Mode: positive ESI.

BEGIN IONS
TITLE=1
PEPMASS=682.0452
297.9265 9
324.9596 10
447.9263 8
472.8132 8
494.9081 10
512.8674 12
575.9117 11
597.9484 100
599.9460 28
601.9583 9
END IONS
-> Likely inorganic or metal-containing ion. Confidence 0.65. It comes off at 1.4 min.

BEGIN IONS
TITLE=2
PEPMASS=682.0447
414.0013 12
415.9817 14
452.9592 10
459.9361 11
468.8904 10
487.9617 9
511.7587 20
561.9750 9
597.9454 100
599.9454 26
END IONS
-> Likely inorganic or metal-containing ion. Confidence 0.65. It comes off at 2.0 min.

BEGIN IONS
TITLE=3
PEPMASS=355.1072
186.0659 39 C10H8N3O+
187.0703 35 C7H11N2O4+
229.0726 40
242.0874 23
243.0858 77 C9H13N3O5+•
244.0941 49 C12H12N4O2+•
245.1023 35 C12H13N4O2+
257.0998 59 C10H15N3O5+•
259.1185 73 C13H15N4O2+ (loss of CH4O3S)
305.0711 100 C13H13N4O3S+ (loss of CH6O2)
END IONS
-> Ion C14H19N4O5S+, likely [M+H]+ of C14H18N4O5S; structure open. This scan alone may not settle the call. Confidence 0.89. It comes off at 4.4 min.

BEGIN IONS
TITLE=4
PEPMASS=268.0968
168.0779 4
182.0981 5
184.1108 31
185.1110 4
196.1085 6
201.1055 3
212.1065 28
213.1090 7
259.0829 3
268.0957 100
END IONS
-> Best ion formula, uncertain: C16H14NO3+. Another ion of the same compound would help confirm this. It comes off at 5.1 min.

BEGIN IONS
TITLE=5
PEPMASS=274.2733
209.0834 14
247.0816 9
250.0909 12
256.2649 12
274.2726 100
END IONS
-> Best ion formula, uncertain: C16H36NO2+. It comes off at 5.3 min.

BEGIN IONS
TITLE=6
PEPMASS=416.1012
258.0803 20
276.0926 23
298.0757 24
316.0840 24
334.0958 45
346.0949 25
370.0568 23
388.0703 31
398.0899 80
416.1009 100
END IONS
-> Losses from the precursor: H2O to 398.0899, C2H4 to 388.0703. No formula scored well. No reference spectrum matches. It comes off at 5.6 min.

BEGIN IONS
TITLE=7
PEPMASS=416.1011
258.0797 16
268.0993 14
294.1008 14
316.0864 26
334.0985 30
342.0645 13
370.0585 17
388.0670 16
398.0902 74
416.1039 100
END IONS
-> Losses from the precursor: H2O to 398.0902, C2H6O to 370.0585. No formula scored well. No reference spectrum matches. It comes off at 5.7 min.

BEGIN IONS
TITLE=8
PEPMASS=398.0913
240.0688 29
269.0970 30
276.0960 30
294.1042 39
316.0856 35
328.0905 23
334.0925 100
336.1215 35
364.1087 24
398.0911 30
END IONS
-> No formula scored well. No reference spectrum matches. It comes off at 5.7 min.

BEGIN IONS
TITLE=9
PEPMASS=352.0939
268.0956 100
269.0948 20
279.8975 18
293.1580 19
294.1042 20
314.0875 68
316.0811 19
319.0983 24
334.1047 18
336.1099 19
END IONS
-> Best ion formula, uncertain: C18H19KNO4+. This scan alone may not settle the call. Some main peaks are unassigned, so the spectrum may be mixed. It comes off at 5.7 min.

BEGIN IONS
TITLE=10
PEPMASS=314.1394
212.1066 25 C14H14NO+
230.0683 11
237.0322 11
237.1204 10
268.0975 100 C16H14NO3+ (loss of C2H6O)
269.0984 19
275.0646 9
286.1052 29
287.1102 9
295.2016 14
END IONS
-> Likely Coumarin 314, CCOC(=O)c1cc2cc3c4c(c2oc1=O)CCCN4CCC3 (C18H19NO4, [M+H]+). This scan alone may not settle the call. Confidence 0.86. It comes off at 6.1 min.
Candidates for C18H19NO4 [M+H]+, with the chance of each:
Coumarin 314, CCOC(=O)c1cc2cc3c4c(c2oc1=O)CCCN4CCC3 (0.86)
not listed (0.14)

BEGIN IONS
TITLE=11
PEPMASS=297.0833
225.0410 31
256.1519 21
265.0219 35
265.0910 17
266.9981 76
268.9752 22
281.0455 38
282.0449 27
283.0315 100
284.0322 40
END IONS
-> Likely siloxane background ion. Confidence 0.95. It comes off at 6.2 min.

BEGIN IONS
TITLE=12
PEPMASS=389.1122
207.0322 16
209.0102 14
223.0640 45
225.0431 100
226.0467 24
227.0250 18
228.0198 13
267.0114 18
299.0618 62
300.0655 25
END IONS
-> Best ion formula, uncertain: C22H17N2O5+. It comes off at 7.0 min.

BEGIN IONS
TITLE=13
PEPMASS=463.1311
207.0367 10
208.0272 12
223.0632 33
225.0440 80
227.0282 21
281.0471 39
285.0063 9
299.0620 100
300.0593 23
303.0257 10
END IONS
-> No formula scored well. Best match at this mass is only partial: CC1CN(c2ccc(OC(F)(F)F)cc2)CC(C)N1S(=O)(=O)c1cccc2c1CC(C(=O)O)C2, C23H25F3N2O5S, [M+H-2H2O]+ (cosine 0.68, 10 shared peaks). It comes off at 7.8 min.

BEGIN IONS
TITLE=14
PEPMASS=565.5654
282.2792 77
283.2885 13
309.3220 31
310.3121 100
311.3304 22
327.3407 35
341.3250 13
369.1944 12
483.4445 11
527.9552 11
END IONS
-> Best ion formula, uncertain: C36H73N2O2+. It comes off at 9.5 min.

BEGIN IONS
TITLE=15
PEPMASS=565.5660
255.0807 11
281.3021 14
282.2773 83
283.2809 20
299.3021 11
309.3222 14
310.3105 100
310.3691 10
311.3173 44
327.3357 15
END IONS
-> Ion formula C36H73N2O2+; adduct and structure open. This scan alone may not settle the call. It comes off at 9.5 min.

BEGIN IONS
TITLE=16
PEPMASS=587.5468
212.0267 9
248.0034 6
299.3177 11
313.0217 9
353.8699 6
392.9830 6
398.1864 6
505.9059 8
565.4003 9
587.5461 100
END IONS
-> Ion formula C36H72N2NaO2+; adduct and structure open. Another ion of the same compound would help confirm this. It comes off at 9.5 min.

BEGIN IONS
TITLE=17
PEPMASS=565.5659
281.2966 28
282.2779 85 C18H36NO+
283.2836 29
299.3069 12 C18H39N2O+
302.8091 4
309.3305 14
310.3096 100 C20H40NO+
311.3081 11
312.3125 7
327.3384 29
END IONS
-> [M+H]+ of C36H72N2O2; probably N-[2-(hexadecanoylamino)ethyl]octadecanamide, CCCCCCCCCCCCCCCCCC(=O)NCCNC(=O)CCCCCCCCCCCCCCC or a near isomer. Class: Fatty Acyls. This scan alone may not settle the call. Confidence 0.74. It comes off at 9.5 min.
Candidates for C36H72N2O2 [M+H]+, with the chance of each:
N-[2-(hexadecanoylamino)ethyl]octadecanamide, CCCCCCCCCCCCCCCCCC(=O)NCCNC(=O)CCCCCCCCCCCCCCC (0.74)
not listed (0.26)

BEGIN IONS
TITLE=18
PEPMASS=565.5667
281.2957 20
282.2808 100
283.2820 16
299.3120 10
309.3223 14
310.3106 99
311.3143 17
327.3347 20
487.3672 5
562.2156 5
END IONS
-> Ion formula C36H73N2O2+; adduct and structure open. This scan alone may not settle the call. It comes off at 9.5 min.

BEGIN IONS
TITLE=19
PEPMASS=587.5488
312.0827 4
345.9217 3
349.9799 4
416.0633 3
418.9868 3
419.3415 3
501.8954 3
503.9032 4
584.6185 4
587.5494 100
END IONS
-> Ion formula C36H72N2NaO2+; adduct and structure open. Another ion of the same compound would help confirm this. It comes off at 9.6 min.

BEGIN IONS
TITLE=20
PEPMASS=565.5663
281.2940 13 C18H37N2+
282.2787 71 C18H36NO+
283.2820 22
299.3062 9 C18H39N2O+
300.3076 2
309.3280 13
310.3096 100 C20H40NO+
311.3128 20
327.3357 11 C20H43N2O+
328.3378 3
END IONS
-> [M+H]+ of C36H72N2O2; probably N-[2-(hexadecanoylamino)ethyl]octadecanamide, CCCCCCCCCCCCCCCCCC(=O)NCCNC(=O)CCCCCCCCCCCCCCC or a near isomer. Class: Fatty Acyls. Confidence 0.73. It comes off at 9.6 min.
Candidates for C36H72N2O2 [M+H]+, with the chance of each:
N-[2-(hexadecanoylamino)ethyl]octadecanamide, CCCCCCCCCCCCCCCCCC(=O)NCCNC(=O)CCCCCCCCCCCCCCC (0.73)
not listed (0.27)

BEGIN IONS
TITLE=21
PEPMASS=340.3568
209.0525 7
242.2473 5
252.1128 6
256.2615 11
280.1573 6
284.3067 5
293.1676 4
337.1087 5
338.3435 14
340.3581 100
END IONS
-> Ion formula C22H46NO+; adduct and structure open. This scan alone may not settle the call. It comes off at 9.8 min.

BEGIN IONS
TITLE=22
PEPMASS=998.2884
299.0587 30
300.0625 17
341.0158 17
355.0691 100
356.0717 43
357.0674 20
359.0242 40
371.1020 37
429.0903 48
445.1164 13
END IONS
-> Likely siloxane background ion. Confidence 0.95. It comes off at 10.2 min.

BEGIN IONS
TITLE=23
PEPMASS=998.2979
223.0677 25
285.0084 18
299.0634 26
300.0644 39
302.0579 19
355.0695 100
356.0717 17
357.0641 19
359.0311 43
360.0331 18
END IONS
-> Likely siloxane background ion. This scan alone may not settle the call. Confidence 0.93. It comes off at 10.4 min.

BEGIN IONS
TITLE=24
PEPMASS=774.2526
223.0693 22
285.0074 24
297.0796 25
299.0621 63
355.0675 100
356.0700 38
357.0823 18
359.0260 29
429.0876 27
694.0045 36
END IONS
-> Likely siloxane background ion. Confidence 0.95. It comes off at 10.5 min.

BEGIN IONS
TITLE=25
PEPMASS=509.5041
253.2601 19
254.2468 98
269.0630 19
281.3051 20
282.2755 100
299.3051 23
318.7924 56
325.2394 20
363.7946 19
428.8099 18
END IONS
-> Best ion formula, uncertain: C32H65N2O2+. This scan alone may not settle the call. Some main peaks are unassigned, so the spectrum may be mixed. It comes off at 10.6 min.

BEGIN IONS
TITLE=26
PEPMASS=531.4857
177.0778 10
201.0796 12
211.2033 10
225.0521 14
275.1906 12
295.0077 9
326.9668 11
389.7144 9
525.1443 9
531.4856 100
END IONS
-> Best ion formula, uncertain: C32H64N2NaO2+. Another ion of the same compound would help confirm this. It comes off at 10.6 min.

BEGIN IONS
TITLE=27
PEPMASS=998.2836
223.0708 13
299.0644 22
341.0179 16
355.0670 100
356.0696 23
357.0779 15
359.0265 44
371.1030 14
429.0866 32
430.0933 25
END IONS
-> Likely siloxane background ion. This scan alone may not settle the call. Confidence 0.93. It comes off at 10.7 min.

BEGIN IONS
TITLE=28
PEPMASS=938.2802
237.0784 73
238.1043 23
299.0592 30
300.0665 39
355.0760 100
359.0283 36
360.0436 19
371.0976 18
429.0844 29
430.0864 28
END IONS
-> Likely siloxane background ion. This scan alone may not settle the call. Confidence 0.93. It comes off at 10.7 min.

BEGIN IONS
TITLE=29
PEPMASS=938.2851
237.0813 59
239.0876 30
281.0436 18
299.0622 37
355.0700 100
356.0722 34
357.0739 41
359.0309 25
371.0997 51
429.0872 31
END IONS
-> Likely siloxane background ion. Confidence 0.95. It comes off at 10.7 min.

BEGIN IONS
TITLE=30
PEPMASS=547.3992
193.0108 20
259.1591 7
305.1394 100 C17H21O5+
306.1389 11
307.1350 7
323.1444 19
402.0132 10
439.1556 7
461.0766 6
511.4741 5
END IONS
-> Ion C33H55O6+, likely [M+H]+ of C33H54O6; structure open. This scan alone may not settle the call. Confidence 0.91. It comes off at 10.8 min.
Candidates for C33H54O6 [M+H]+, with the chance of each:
Tris(2-ethylhexyl)trimellitate, CCCCC(CC)COC(=O)c1ccc(C(=O)OCC(CC)CCCC)c(C(=O)OCC(CC)CCCC)c1 (0.39)
trioctyl benzene-1,2,4-tricarboxylate, CCCCCCCCOC(=O)c1ccc(C(=O)OCCCCCCCC)c(C(=O)OCCCCCCCC)c1 (0.28)
trioctan-2-yl benzene-1,2,4-tricarboxylate, CCCCCCC(C)OC(=O)c1ccc(C(=O)OC(C)CCCCCC)c(C(=O)OC(C)CCCCCC)c1 (0.03)
not listed (0.30)

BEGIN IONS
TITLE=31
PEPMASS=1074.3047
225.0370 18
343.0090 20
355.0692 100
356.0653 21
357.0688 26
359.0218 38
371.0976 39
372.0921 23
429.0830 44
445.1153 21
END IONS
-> Likely siloxane background ion. This scan alone may not settle the call. Confidence 0.93. It comes off at 10.9 min.

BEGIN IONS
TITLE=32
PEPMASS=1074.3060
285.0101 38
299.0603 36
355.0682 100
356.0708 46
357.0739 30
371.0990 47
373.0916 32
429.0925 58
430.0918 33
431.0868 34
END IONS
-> Likely siloxane background ion. Confidence 0.95. It comes off at 11.0 min.

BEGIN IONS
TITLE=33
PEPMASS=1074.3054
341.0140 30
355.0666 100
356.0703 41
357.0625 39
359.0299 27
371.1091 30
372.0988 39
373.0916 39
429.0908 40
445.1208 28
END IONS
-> Likely siloxane background ion. This scan alone may not settle the call. Confidence 0.93. It comes off at 11.0 min.

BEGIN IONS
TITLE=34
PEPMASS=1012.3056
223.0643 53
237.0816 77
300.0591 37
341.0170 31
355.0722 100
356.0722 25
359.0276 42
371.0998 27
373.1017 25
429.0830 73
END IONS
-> Likely siloxane background ion. This scan alone may not settle the call. Confidence 0.93. It comes off at 11.1 min.

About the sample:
Mass spectrometer: maXis
Study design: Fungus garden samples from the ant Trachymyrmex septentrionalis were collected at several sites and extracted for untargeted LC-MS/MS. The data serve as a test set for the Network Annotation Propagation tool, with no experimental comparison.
Run details: method: C18 reversed phase, ESI, maXis Q-TOF; run type: standard
Dataset: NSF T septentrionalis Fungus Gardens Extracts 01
